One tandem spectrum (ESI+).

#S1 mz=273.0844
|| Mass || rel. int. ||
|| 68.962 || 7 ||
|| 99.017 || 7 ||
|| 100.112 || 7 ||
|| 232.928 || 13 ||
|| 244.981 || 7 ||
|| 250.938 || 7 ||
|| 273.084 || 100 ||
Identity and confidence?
Tentative composition C12H14N2NaO4+. This ion alone may not settle the call. tR 93 s.

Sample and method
Organism: Mus musculus
MS platform: Q Exactive
Study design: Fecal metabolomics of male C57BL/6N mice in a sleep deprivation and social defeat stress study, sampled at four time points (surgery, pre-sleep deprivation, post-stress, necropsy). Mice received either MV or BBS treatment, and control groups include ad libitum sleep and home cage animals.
Extract: methanol-water (1:1)
Latitude and longitude as deposited: 42.06 N, 87.67 W
Method: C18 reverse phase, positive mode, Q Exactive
Material: stool
Sleep: sleep deprivation
Strain: C57BL/6N
Time: surgery
Treatment: BBS (control)
Dataset: ONR Primary - Stool
Tags: sleep, GNPS, ONR, Stool, Metabolomics
